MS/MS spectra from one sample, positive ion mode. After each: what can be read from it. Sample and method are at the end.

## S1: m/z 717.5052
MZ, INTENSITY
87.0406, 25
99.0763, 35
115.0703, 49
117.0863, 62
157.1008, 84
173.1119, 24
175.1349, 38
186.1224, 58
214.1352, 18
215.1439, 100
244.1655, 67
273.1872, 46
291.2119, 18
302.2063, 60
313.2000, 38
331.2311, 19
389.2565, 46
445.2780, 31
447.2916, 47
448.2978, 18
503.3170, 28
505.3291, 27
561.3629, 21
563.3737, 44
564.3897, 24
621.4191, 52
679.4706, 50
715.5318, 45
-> By mass alone: 157.1008 C12H13+. Retention time: 5.9 min.

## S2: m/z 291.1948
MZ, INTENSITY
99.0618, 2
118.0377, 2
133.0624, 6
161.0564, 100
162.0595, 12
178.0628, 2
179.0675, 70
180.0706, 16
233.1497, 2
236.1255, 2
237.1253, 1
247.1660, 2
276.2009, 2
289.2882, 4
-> The ion is C18H27O3+. This scan alone may not settle the call. Much of the strong signal is not assigned to this ion. Retention time: 5.2 min.

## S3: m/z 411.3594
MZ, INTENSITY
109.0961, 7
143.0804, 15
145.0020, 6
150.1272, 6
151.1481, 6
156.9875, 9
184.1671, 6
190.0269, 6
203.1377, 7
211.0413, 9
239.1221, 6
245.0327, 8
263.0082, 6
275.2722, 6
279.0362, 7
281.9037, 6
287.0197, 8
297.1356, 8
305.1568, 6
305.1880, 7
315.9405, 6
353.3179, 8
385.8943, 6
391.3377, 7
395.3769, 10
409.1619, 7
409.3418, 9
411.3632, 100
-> Ion formula probably C29H47O+. This scan alone may not settle the call. Retention time: 6.6 min.

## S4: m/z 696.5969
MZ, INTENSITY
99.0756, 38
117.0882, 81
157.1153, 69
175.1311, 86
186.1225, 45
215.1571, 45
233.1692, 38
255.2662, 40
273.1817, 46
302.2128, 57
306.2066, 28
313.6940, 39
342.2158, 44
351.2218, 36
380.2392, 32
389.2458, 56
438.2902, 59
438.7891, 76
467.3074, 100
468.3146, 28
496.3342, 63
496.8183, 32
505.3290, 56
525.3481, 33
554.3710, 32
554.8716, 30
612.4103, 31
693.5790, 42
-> Ion formula probably C38H82NO9+. This ion alone may not settle the call. Much of the strong signal is not assigned to this ion. Retention time: 6.8 min.

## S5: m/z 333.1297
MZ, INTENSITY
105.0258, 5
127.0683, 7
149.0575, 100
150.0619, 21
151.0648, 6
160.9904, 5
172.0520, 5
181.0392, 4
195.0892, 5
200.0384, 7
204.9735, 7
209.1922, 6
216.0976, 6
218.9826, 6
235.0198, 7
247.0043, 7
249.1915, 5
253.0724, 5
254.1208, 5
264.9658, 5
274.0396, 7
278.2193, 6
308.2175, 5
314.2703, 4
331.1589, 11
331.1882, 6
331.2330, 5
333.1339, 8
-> Candidate ion formulas, none certain: C13H21N2O8+ 0.31. Retention time: 3.3 min.

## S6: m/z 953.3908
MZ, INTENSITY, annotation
133.0837, 5, C6H13O3+
171.0686, 8, 
213.0173, 6, 
217.1299, 6, 
243.1062, 5, C8H19O8+
331.2090, 6, 
332.7097, 6, 
337.0934, 6, 
357.0971, 5, 
359.1104, 5, 
440.2250, 5, 
490.1732, 9, 
527.2351, 5, C22H39O14+
559.3278, 6, 
593.2649, 5, 
597.2966, 6, 
645.7349, 5, 
652.0936, 5, 
674.8173, 5, 
773.3235, 7, 
801.1375, 7, 
823.5067, 6, 
833.3571, 5, 
893.3687, 15, C42H62NaO19+ loss of C2H4O2
894.4064, 5, 
950.6007, 7, 
951.6121, 5, 
953.3948, 100, C44H66NaO21+ precursor
-> Ion formula probably C44H66NaO21+. This scan alone may not settle the call. Retention time: 4.1 min.

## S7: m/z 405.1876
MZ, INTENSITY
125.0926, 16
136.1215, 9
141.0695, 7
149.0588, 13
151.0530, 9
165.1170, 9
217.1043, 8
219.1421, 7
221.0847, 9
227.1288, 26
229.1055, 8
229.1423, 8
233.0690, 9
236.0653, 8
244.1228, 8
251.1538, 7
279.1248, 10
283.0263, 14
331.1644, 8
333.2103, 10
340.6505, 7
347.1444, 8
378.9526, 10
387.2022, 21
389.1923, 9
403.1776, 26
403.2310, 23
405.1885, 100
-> By mass alone: 141.0695 C11H9+. Retention time: 3.2 min.

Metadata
Sample origin: Homo sapiens
Instrument: maXis
Material: skin
Clinical group: healthy
Data set: DrugMetabolism
Tags: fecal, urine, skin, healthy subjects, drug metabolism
